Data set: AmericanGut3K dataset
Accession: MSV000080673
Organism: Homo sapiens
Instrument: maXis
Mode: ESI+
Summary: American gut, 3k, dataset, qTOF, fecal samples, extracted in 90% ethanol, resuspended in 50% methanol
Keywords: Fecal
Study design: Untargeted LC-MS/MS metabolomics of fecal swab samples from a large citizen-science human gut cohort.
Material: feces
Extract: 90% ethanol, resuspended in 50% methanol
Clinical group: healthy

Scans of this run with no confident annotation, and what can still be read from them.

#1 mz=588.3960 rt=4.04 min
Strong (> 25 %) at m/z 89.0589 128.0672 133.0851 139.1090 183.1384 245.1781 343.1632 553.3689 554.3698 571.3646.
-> Ion formula C27H58NO12+; adduct and structure open. A better scan would help confirm this.

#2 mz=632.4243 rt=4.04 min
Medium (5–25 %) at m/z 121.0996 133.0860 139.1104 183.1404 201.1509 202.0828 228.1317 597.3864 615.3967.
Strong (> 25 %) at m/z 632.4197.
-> Tentative composition C29H62NO13+. A better scan would help confirm this.

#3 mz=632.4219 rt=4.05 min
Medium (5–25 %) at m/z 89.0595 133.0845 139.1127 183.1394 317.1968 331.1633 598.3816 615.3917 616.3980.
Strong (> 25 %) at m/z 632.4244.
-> Tentative composition C29H62NO13+. A better scan would help confirm this.

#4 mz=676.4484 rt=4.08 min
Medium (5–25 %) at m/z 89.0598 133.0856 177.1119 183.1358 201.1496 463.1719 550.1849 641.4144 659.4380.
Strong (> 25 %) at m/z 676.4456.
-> Fragments with one fitting formula: 89.0598 C4H9O2+. No confident formula. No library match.

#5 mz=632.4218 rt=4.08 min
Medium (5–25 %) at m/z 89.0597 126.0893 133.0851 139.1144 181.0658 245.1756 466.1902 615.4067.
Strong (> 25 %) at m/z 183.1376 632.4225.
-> Tentative composition C29H62NO13+. A better scan would help confirm this.

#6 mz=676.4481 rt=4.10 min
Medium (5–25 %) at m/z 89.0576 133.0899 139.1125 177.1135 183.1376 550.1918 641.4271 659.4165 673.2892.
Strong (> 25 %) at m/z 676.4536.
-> Fragments with one fitting formula: 139.1125 C9H15O+. No confident formula. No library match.

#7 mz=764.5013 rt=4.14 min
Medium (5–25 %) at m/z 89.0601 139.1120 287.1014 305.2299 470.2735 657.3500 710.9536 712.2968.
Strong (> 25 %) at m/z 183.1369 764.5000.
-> Fragments with one fitting formula: 139.1120 C9H15O+, 89.0601 C4H9O2+. No confident formula. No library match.

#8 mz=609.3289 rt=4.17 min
Strong (> 25 %) at m/z 148.0748 [C9H10NO+] 166.0877 168.1023 [C9H14NO2+] 180.1018 [C10H14NO2+] 275.1767 291.1694 [C16H23N2O3+] 293.1878 301.1564 589.2898 609.3256 [C33H45N4O7+ (precursor)].
-> Likely formula C33H44N4O7 ([M+H]+, ion C33H45N4O7+). Likely class: Tetrapyrroles and derivatives. A better scan would help confirm this. Confidence 0.81.
Possible structures for C33H44N4O7 [M+H]+ (probability): CCC1=C(C)C(Cc2[nH]c(Cc3[nH]c(CC4NC(=O)C(C)=C4CCO)c(C)c3CCC(=O)O)c(CCC(=O)O)c2C)NC1=O, p=0.25 | CC=C1C(=O)NC(Cc2[nH]c(Cc3[nH]c(=CC4NC(=O)C(C)C4CC)c(=CO)c3CCC(=O)O)c(CCC(=O)O)c2C)C1C, p=0.03 | CCC1C(=O)NC(Cc2[nH]c(Cc3[nH]c(C=C4NC(=O)C(C)C4CC)c(C)c3CCC(=O)O)c(CCC(=O)O)c2C)C1=CO, p=0.03 | not listed, p=0.69

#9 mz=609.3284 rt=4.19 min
Medium (5–25 %) at m/z 148.0769 150.0900 275.1747 [C16H23N2O2+] 589.3054.
Strong (> 25 %) at m/z 166.0866 [C9H12NO2+] 168.1016 [C9H14NO2+] 291.1709 [C16H23N2O3+] 293.1854 [C16H25N2O3+] 607.3091 609.3279 [C33H45N4O7+ (precursor)].
-> Likely formula C33H44N4O7 ([M+H]+, ion C33H45N4O7+). Confidence 0.80.

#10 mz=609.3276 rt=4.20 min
Strong (> 25 %) at m/z 148.0754 [C9H10NO+] 150.0907 [C9H12NO+] 166.0867 [C9H12NO2+] 168.1033 275.1765 [C16H23N2O2+] 291.1699 [C16H23N2O3+] 293.1866 [C16H25N2O3+] 294.1885 607.3143 609.3300 [C33H45N4O7+ (precursor)].
-> Likely formula C33H44N4O7 ([M+H]+, ion C33H45N4O7+). Confidence 0.81.

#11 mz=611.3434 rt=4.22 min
Medium (5–25 %) at m/z 148.0747 [C9H10NO+] 166.0889 294.1906.
Strong (> 25 %) at m/z 150.0912 [C9H12NO+] 168.1019 [C9H14NO2+] 275.1754 [C16H23N2O2+] 291.1690 [C16H23N2O3+] 293.1864 [C16H25N2O3+] 609.3306 611.3409 [C33H47N4O7+ (precursor)].
-> Likely formula C33H46N4O7 ([M+H]+, ion C33H47N4O7+). Confidence 0.81.

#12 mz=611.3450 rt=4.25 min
Medium (5–25 %) at m/z 276.1782 291.1707 [C16H23N2O3+] 608.3708 609.3372.
Strong (> 25 %) at m/z 150.0913 [C9H12NO+] 168.1023 [C9H14NO2+] 275.1747 [C16H23N2O2+] 293.1862 [C16H25N2O3+] 294.1894 611.3428 [C33H47N4O7+ (precursor)].
-> Likely formula C33H46N4O7 ([M+H]+, ion C33H47N4O7+). Likely class: Tetrapyrroles and derivatives. A better scan would help confirm this. Confidence 0.79.

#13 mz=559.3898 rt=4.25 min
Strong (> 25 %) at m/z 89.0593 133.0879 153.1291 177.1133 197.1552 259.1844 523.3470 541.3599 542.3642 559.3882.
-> Fragments with one fitting formula: 89.0593 C4H9O2+. No confident formula. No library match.

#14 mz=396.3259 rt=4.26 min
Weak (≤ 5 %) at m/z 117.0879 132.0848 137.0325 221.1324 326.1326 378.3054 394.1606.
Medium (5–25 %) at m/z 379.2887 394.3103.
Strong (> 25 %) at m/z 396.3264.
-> Ion formula C27H42NO+; adduct and structure open. A better scan would help confirm this.

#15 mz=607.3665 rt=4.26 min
Weak (≤ 5 %) at m/z 275.1688 303.1796 [C15H27O6+] 605.2584.
Medium (5–25 %) at m/z 150.0918 [C9H12NO+] 168.1020 [C9H14NO2+] 177.1160 185.1167 [C10H17O3+] 293.1864 [C16H25N2O3+] 301.1545 [C17H21N2O3+].
Strong (> 25 %) at m/z 607.3651 [C25H55N2O14+ (precursor)].
-> Tentative composition C25H55N2O14+. A better scan would help confirm this. Confidence 0.55.

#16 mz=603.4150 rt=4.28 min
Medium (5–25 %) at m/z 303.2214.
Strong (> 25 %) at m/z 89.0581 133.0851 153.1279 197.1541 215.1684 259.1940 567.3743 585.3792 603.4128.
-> Fragments with one fitting formula: 153.1279 C10H17O+. No confident formula. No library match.

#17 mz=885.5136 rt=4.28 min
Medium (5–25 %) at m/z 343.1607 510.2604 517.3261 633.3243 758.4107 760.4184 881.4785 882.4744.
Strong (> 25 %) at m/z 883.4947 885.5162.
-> No confident formula. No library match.

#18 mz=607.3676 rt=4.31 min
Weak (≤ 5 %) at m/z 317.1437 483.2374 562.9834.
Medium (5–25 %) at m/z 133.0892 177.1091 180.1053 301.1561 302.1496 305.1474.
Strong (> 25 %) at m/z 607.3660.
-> Tentative composition C28H56NaO12+. Another ion of the same compound would help confirm this.

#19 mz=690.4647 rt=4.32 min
Weak (≤ 5 %) at m/z 215.1653 [C15H21N+•] 687.3920.
Medium (5–25 %) at m/z 89.0616 133.0856 [C6H13O3+] 135.1173 [C10H15+] 197.1523 [C12H21O2+] 303.2199 [C19H29NO2+•] 655.4269 [C32H63O13+ loss of H2O + NH3] 673.4357 [C32H65O14+ loss of NH3].
Strong (> 25 %) at m/z 690.4615 [C32H68NO14+ (precursor)].
-> Ion formula C32H68NO14+; adduct and structure open. Likely class: Fatty Acyls. A better scan would help confirm this. Confidence 0.96.

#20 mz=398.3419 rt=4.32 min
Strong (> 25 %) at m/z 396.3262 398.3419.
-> Ion formula C27H44NO+; adduct and structure open.

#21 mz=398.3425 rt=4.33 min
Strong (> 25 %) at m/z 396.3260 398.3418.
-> Tentative composition C27H44NO+.

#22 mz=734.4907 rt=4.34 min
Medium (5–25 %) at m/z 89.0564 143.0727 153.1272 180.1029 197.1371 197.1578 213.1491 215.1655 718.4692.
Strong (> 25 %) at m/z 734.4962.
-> No confident formula. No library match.

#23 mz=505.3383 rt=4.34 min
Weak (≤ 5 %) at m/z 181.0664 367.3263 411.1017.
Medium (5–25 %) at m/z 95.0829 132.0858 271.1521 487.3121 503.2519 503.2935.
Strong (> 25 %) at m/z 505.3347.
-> Tentative composition C26H49O9+. A better scan would help confirm this.

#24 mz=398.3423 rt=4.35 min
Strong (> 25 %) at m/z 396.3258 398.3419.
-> Tentative composition C27H44NO+.

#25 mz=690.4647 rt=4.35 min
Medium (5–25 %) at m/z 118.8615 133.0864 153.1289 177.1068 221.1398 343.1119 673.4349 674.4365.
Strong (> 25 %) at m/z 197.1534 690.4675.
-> Precursor loses NH3 to 673.4349. Fragments with one fitting formula: 133.0864 C6H13O3+. No confident formula. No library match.

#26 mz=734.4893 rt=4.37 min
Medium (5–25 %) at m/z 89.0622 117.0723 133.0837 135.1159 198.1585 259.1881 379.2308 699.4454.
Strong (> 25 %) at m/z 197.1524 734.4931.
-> Ion formula C34H72NO15+; adduct and structure open. A better scan would help confirm this.

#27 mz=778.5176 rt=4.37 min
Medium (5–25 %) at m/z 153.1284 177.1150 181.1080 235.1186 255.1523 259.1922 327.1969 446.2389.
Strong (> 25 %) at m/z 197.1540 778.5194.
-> Tentative composition C36H76NO16+. A better scan would help confirm this.

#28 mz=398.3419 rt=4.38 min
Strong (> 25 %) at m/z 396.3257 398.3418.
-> Ion formula C27H44NO+; adduct and structure open.

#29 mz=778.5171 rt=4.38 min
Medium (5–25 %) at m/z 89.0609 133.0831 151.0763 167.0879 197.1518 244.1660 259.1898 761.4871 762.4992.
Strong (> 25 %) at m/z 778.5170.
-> Tentative composition C36H76NO16+. A better scan would help confirm this.

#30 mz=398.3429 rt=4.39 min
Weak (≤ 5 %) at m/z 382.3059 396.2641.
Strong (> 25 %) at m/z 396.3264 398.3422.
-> Ion formula C27H44NO+; adduct and structure open. A better scan would help confirm this.

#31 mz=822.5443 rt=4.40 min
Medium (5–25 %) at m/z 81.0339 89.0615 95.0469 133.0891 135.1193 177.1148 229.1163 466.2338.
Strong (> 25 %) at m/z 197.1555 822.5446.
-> Tentative composition C38H80NO17+. A better scan would help confirm this.

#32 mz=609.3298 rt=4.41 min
Medium (5–25 %) at m/z 317.1479 [C17H21N2O4+] 332.1620 357.1504 [C15H23N3O7+•] 358.1516 [C19H22N2O5+•] 607.3503.
Strong (> 25 %) at m/z 331.1642 [C18H23N2O4+] 466.2349 484.2421 [C26H34N3O6+] 485.2452 609.3275 [C33H45N4O7+ (precursor)].
-> Likely formula C33H44N4O7 ([M+H]+, ion C33H45N4O7+). A better scan would help confirm this. Confidence 0.77.

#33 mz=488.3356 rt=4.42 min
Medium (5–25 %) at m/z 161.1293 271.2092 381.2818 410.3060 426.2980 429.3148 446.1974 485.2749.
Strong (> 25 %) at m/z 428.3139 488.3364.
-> Tentative composition C29H46NO5+.

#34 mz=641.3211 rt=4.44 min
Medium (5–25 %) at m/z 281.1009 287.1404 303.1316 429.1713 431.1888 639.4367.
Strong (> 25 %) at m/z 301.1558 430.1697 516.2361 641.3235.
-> Formula candidates: C30H49N4O9S+ (score 0.09, explains 75%). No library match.
